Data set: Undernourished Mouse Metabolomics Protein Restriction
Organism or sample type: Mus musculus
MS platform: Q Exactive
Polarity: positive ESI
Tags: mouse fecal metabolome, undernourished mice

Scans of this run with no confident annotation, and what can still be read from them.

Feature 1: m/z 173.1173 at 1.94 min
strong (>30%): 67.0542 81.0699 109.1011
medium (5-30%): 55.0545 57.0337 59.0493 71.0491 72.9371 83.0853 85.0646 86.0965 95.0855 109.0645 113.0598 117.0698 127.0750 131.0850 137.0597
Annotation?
C9H17O3+; most likely C9H16O3 as [M+H]+. No structure assigned. Confidence 0.89.
Fragment ions: 55.0545 = C4H7+; 57.0337 = C3H5O+; 59.0493 = C3H7O+; 67.0542 = C5H7+; 71.0491 = C4H7O+; 81.0699 = C6H9+ (loss of C3H8O3); 83.0853 = C6H11+ (loss of C3H6O3); 85.0646 = C5H9O+ (loss of C4H8O2); 95.0855 = C7H11+ (loss of C2H6O3); 109.0645 = C7H9O+ (loss of C2H8O2); 109.1011 = C8H13+ (loss of CH2O2 + H2O); 113.0598 = C6H9O2+ (loss of C3H8O); 127.0750 = C7H11O2+ (loss of C2H6O)

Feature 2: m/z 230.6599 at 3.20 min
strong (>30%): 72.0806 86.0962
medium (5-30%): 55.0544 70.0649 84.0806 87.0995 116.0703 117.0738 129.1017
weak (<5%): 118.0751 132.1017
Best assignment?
No formula scored well. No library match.

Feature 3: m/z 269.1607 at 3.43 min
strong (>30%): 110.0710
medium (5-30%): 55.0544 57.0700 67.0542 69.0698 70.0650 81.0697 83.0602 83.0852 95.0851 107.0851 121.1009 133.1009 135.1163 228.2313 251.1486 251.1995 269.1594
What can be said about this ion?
[M+H]+ of C12H20N4O3; a weak lead is Histidinyl-Isoleucine, CCC(C)C(NC(=O)C(N)Cc1c[nH]cn1)C(=O)O or something close to it. Class: Carboxylic acids and derivatives. Confidence 0.60.
Structure candidates for C12H20N4O3 [M+H]+, most likely first: Histidinyl-Isoleucine, CCC(C)C(NC(=O)C(N)Cc1c[nH]cn1)C(=O)O (0.10); Histidinyl-Leucine, CC(C)CC(NC(=O)C(N)Cc1c[nH]cn1)C(=O)O (0.06); something else (0.84)
Fragment ions: 55.0544 = C4H7+; 57.0700 = C4H9+; 67.0542 = C5H7+; 69.0698 = C5H9+; 70.0650 = C4H8N+; 81.0697 = C6H9+; 83.0602 = C4H7N2+; 83.0852 = C6H11+; 95.0851 = C7H11+; 107.0851 = C8H11+; 110.0710 = C5H8N3+; 121.1009 = C9H13+; 133.1009 = C10H13+; 135.1163 = C10H15+; 251.1486 = C12H19N4O2+ (loss of H2O); 269.1594 = precursor

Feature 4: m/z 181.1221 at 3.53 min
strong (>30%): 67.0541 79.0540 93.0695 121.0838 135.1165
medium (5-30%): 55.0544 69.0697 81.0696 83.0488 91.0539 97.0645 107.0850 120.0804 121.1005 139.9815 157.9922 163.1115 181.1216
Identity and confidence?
Mass differences fit H2O to 163.1115, CH2O2 to 135.1165, C2H4O2 to 121.1005. Small ions: 163.1115 C11H15O+, 135.1165 C10H15+, 121.1005 C9H13+, 120.0804 C8H10N+, 107.0850 C8H11+, 97.0645 C6H9O+, 93.0695 C7H9+, 91.0539 C7H7+, 83.0488 C5H7O+, 81.0696 C6H9+, 79.0540 C6H7+, 69.0697 C5H9+, 67.0541 C5H7+, 55.0544 C4H7+. No formula scored well. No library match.

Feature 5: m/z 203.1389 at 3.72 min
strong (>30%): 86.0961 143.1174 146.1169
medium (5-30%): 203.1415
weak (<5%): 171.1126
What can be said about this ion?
[M+H]+ of C9H18N2O3; a weak lead is methyl (2S)-2-[(2-aminoacetyl)amino]-4-methylpentanoate, COC(=O)C(CC(C)C)NC(=O)CN or something close to it. Class: Carboxylic acids and derivatives. Confidence 0.66.
Structure candidates for C9H18N2O3 [M+H]+, most likely first: methyl (2S)-2-[(2-aminoacetyl)amino]-4-methylpentanoate, COC(=O)C(CC(C)C)NC(=O)CN (0.66); methyl (2S,3S)-2-[(2-aminoacetyl)amino]-3-methylpentanoate, CCC(C)C(NC(=O)CN)C(=O)OC (0.03); something else (0.31)
Fragment ions: 86.0961 = C5H12N+; 143.1174 = C7H15N2O+ (loss of C2H4O2); 146.1169 = C7H16NO2+ (loss of C2H3NO); 171.1126 = C8H15N2O2+ (loss of CH4O)

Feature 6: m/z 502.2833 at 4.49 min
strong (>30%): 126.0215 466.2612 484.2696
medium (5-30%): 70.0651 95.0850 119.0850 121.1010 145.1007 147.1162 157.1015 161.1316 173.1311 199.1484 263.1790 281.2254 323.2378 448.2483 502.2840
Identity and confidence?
C25H44NO7S+; most likely C25H43NO7S as [M+H]+. No structure assigned. Class: Steroids and steroid derivatives. Confidence 0.90.
Structure candidates for C25H43NO7S [M+H]+, most likely first: CC(CC(=O)NCCS(=O)(=O)O)C1CCC2C3C(O)C(O)C4CC(O)CCC4(C)C3CCC12C (in silico) (0.12); CC(CC(=O)NCCS(=O)(=O)O)C1CCC2C3C(O)CC4CC(O)CCC4(C)C3CC(O)C12C (0.06); something else (0.82)
Fragment ions: 70.0651 = C4H8N+; 95.0850 = C7H11+; 119.0850 = C9H11+; 121.1010 = C9H13+; 126.0215 = C2H8NO3S+; 145.1007 = C11H13+; 147.1162 = C11H15+; 157.1015 = C12H13+; 161.1316 = C12H17+; 173.1311 = C13H17+; 199.1484 = C15H19+; 263.1790 = C20H23+; 466.2612 = C25H40NO5S+ (loss of 2 H2O); 484.2696 = C25H42NO6S+ (loss of H2O); 502.2840 = precursor

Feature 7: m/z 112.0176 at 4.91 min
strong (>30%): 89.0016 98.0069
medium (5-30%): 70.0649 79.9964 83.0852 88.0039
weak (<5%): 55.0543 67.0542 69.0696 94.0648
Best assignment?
No formula scored well. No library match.

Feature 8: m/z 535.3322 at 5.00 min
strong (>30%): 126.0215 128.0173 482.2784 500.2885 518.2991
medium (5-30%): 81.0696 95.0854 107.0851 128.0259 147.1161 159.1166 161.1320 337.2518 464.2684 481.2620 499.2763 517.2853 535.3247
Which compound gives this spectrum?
Small ions: 161.1320 C12H17+, 159.1166 C12H15+, 147.1161 C11H15+, 107.0851 C8H11+, 95.0854 C7H11+, 81.0696 C6H9+. No formula scored well. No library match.

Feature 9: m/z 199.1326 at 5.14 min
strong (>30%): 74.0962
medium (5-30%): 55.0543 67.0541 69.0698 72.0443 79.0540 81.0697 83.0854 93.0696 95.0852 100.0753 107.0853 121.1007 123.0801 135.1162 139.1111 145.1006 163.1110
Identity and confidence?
C11H19O3+; most likely C11H18O3 as [M+H]+. No structure assigned. Some main peaks are unassigned, so the spectrum may be mixed.

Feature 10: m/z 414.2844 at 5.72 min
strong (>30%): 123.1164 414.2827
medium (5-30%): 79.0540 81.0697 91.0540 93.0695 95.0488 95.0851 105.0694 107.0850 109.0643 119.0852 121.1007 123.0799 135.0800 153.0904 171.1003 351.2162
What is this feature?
C22H40NO6+; most likely C22H36O6 as [M+NH4]+. No structure assigned. Confidence 0.77.
Fragment ions: 79.0540 = C6H7+; 81.0697 = C6H9+; 91.0540 = C7H7+; 93.0695 = C7H9+; 95.0488 = C6H7O+; 95.0851 = C7H11+; 105.0694 = C8H9+; 107.0850 = C8H11+; 109.0643 = C7H9O+; 119.0852 = C9H11+; 121.1007 = C9H13+; 123.0799 = C8H11O+; 123.1164 = C9H15+; 135.0800 = C9H11O+; 153.0904 = C9H13O2+; 171.1003 = C9H15O3+; 351.2162 = C20H31O5+ (loss of C2H9NO); 414.2827 = precursor

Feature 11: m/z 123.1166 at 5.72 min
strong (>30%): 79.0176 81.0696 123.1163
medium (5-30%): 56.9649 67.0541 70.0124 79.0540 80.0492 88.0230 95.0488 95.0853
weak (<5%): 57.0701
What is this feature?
Composition C9H15+; not identified further. This scan alone may not settle the call. Confidence 0.98.
Fragment ions: 57.0701 = C4H9+ (loss of C5H6); 67.0541 = C5H7+ (loss of C4H8); 79.0540 = C6H7+ (loss of C3H8); 81.0696 = C6H9+ (loss of C3H6); 95.0853 = C7H11+ (loss of C2H4); 123.1163 = precursor

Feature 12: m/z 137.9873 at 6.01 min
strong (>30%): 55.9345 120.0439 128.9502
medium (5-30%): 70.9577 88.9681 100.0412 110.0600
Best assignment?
Reads as inorganic or metal-containing ion. Confidence 0.80.

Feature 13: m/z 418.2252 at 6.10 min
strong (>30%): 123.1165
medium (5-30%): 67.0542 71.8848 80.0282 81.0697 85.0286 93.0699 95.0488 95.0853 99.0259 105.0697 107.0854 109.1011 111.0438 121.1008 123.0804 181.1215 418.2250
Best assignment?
Candidate ion formulas, none certain: C20H36NO6S+ (93% of fragment height). The first would be C20H35NO6S as [M+H]+. Assuming C20H36NO6S+: assigned ions: 181.1215 C11H17O2+, 123.1165 C9H15+, 123.0804 C8H11O+, 121.1008 C9H13+, 111.0438 C6H7O2+, 109.1011 C8H13+, 107.0854 C8H11+, 105.0697 C8H9+, 99.0259 C5H7S+, 95.0853 C7H11+, 95.0488 C6H7O+, 93.0699 C7H9+, 85.0286 C4H5O2+, 81.0697 C6H9+, 67.0542 C5H7+. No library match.

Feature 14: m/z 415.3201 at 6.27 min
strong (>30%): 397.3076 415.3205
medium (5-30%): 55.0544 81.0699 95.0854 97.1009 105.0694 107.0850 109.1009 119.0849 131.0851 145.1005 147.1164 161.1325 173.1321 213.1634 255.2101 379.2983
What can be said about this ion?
[M+H-2H2O]+ of C27H46O5; a weak lead is trihydroxycholestanoic acid, CC(CCCC(C)C1CCC2C3C(O)CC4CC(O)CCC4(C)C3CC(O)C12C)C(=O)O or something close to it. Confidence 0.63.
Structure candidates for C27H46O5 [M+H-2H2O]+, most likely first: trihydroxycholestanoic acid, CC(CCCC(C)C1CCC2C3C(O)CC4CC(O)CCC4(C)C3CC(O)C12C)C(=O)O (0.08); CCC1C(O)C2C(CC(O)C3(C)C(C(C)CC(C)C(=O)O)CCC23)C2(C)CCC(O)CC12 (0.03); something else (0.89)
Fragment ions: 55.0544 = C4H7+; 81.0699 = C6H9+; 95.0854 = C7H11+; 97.1009 = C7H13+; 105.0694 = C8H9+; 107.0850 = C8H11+; 109.1009 = C8H13+; 119.0849 = C9H11+; 131.0851 = C10H11+; 145.1005 = C11H13+; 147.1164 = C11H15+; 161.1325 = C12H17+; 173.1321 = C13H17+; 213.1634 = C16H21+; 255.2101 = C19H27+; 379.2983 = C27H39O+ (loss of 2 H2O); 397.3076 = C27H41O2+ (loss of H2O); 415.3205 = precursor

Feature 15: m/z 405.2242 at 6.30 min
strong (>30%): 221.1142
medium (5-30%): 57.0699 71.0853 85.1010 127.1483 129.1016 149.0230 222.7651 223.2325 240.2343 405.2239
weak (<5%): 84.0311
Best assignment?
Tentative composition C21H34NaO6+. Confidence 0.72.
Structure candidates for C21H34O6 [M+Na]+, most likely first: Dimeric dinactin, CCC1CC2CCC(O2)C(C)C(=O)OC(C)CC2CCC(O2)C(C)C(=O)O1 (0.11); something else (0.89)
Fragment ions: 57.0699 = C4H9+; 71.0853 = C5H11+; 85.1010 = C6H13+; 127.1483 = C9H19+; 149.0230 = C8H5O3+; 221.1142 = C11H18NaO3+; 405.2239 = precursor

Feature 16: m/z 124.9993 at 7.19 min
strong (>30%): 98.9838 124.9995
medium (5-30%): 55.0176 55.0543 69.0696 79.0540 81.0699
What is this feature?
Reads as inorganic or metal-containing ion. This scan alone may not settle the call. Confidence 0.78.

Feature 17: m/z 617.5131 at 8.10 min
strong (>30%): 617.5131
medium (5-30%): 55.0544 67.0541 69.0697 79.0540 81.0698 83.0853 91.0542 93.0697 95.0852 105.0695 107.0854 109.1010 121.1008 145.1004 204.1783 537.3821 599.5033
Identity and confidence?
C39H69O5+; most likely C39H68O5 as [M+H]+. No structure assigned. Confidence 0.78.
Fragment ions: 55.0544 = C4H7+; 67.0541 = C5H7+; 69.0697 = C5H9+; 79.0540 = C6H7+; 81.0698 = C6H9+; 83.0853 = C6H11+; 91.0542 = C7H7+; 93.0697 = C7H9+; 95.0852 = C7H11+; 105.0695 = C8H9+; 107.0854 = C8H11+; 109.1010 = C8H13+; 121.1008 = C9H13+; 145.1004 = C11H13+; 599.5033 = C39H67O4+ (loss of H2O); 617.5131 = precursor

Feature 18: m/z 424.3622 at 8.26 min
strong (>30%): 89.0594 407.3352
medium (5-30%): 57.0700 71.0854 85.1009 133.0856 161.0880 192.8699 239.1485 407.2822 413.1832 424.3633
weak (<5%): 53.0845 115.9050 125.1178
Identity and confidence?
Likely Laureth-5, CCCCCCCCCCCCOCCOCCOCCOCCOCCO or a close isomer (C22H46O6, [M+NH4]+). Confidence 0.75.
Structure candidates for C22H46O6 [M+NH4]+, most likely first: Laureth-5, CCCCCCCCCCCCOCCOCCOCCOCCOCCO (0.75); something else (0.25)
Fragment ions: 57.0700 = C4H9+; 71.0854 = C5H11+; 85.1009 = C6H13+; 239.1485 = C10H23O6+; 407.3352 = C22H47O6+ (loss of NH3); 424.3633 = precursor

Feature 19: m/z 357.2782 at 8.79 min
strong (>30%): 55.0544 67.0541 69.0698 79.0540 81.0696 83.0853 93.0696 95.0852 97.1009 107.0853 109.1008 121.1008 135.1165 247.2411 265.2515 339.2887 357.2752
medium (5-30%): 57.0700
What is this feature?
Small ions: 135.1165 C10H15+, 121.1008 C9H13+, 109.1008 C8H13+, 107.0853 C8H11+, 97.1009 C7H13+, 95.0852 C7H11+, 93.0696 C7H9+, 83.0853 C6H11+, 81.0696 C6H9+, 79.0540 C6H7+, 69.0698 C5H9+, 67.0541 C5H7+, 57.0700 C4H9+, 55.0544 C4H7+. No formula scored well. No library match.

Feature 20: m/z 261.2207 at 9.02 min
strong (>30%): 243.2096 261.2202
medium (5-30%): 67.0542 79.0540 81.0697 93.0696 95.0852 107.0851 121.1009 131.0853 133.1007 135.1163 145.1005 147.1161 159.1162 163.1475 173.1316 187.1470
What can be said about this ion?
A weak lead: FA 18:3, C18H30O2, [M+H-H2O]+. Confidence 0.53.
Fragment ions: 67.0542 = C5H7+; 79.0540 = C6H7+; 81.0697 = C6H9+; 93.0696 = C7H9+; 95.0852 = C7H11+; 107.0851 = C8H11+; 121.1009 = C9H13+; 131.0853 = C10H11+; 133.1007 = C10H13+; 135.1163 = C10H15+; 145.1005 = C11H13+; 147.1161 = C11H15+; 159.1162 = C12H15+; 163.1475 = C12H19+ (loss of C6H10O); 173.1316 = C13H17+ (loss of C5H12O); 187.1470 = C14H19+ (loss of C4H10O); 243.2096 = C18H27+ (loss of H2O); 261.2202 = precursor

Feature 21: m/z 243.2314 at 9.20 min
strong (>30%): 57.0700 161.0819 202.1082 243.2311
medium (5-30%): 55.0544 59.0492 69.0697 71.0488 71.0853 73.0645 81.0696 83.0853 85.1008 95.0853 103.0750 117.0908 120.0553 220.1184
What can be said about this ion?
C15H31O2+; most likely C15H30O2 as [M+H]+. No structure assigned. Confidence 0.98.
Fragment ions: 55.0544 = C4H7+; 57.0700 = C4H9+; 59.0492 = C3H7O+; 69.0697 = C5H9+; 71.0488 = C4H7O+; 71.0853 = C5H11+; 73.0645 = C4H9O+; 81.0696 = C6H9+; 83.0853 = C6H11+; 85.1008 = C6H13+; 95.0853 = C7H11+; 103.0750 = C5H11O2+; 117.0908 = C6H13O2+; 243.2311 = precursor

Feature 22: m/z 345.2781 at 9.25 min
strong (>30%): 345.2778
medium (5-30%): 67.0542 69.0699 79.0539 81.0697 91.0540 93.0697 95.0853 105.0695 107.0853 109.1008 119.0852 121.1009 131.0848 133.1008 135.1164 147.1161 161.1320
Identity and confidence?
A weak lead: FA 22:4;O methyl ester, C23H38O3, [M+H-H2O]+. Confidence 0.58.
Fragment ions: 67.0542 = C5H7+; 69.0699 = C5H9+; 79.0539 = C6H7+; 81.0697 = C6H9+; 91.0540 = C7H7+; 93.0697 = C7H9+; 95.0853 = C7H11+; 105.0695 = C8H9+; 107.0853 = C8H11+; 109.1008 = C8H13+; 119.0852 = C9H11+; 121.1009 = C9H13+; 131.0848 = C10H11+; 133.1008 = C10H13+; 135.1164 = C10H15+; 147.1161 = C11H15+; 161.1320 = C12H17+; 345.2778 = precursor

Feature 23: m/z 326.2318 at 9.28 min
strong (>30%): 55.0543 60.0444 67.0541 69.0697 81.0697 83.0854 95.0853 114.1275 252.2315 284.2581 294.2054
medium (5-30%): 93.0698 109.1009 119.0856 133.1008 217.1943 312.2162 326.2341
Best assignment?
Tentative composition C18H32NO4+. Confidence 0.80.
Fragment ions: 55.0543 = C4H7+; 60.0444 = C2H6NO+; 67.0541 = C5H7+; 69.0697 = C5H9+; 81.0697 = C6H9+; 83.0854 = C6H11+; 93.0698 = C7H9+; 95.0853 = C7H11+; 109.1009 = C8H13+; 114.1275 = C7H16N+; 119.0856 = C9H11+; 133.1008 = C10H13+; 217.1943 = C16H25+; 252.2315 = C16H30NO+ (loss of C2H2O3); 294.2054 = C17H28NO3+ (loss of CH4O); 312.2162 = C17H30NO4+ (loss of CH2); 326.2341 = precursor

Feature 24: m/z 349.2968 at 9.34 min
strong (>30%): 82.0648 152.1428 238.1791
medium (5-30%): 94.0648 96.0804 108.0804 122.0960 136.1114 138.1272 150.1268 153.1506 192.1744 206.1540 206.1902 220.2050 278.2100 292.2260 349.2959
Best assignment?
Small ions: 152.1428 C10H18N+, 150.1268 C10H16N+, 138.1272 C9H16N+, 136.1114 C9H14N+, 122.0960 C8H12N+, 108.0804 C7H10N+, 96.0804 C6H10N+, 94.0648 C6H8N+, 82.0648 C5H8N+. No formula scored well. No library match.

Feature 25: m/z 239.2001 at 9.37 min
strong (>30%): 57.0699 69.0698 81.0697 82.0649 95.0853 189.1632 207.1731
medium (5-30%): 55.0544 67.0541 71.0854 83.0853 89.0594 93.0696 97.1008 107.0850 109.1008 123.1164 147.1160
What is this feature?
Composition C15H27O2+; not identified further. Confidence 1.00.
Fragment ions: 55.0544 = C4H7+; 57.0699 = C4H9+; 67.0541 = C5H7+; 69.0698 = C5H9+; 71.0854 = C5H11+; 81.0697 = C6H9+; 83.0853 = C6H11+; 93.0696 = C7H9+; 95.0853 = C7H11+; 97.1008 = C7H13+; 107.0850 = C8H11+; 109.1008 = C8H13+; 123.1164 = C9H15+; 189.1632 = C14H21+ (loss of CH6O2); 207.1731 = C14H23O+ (loss of CH4O)
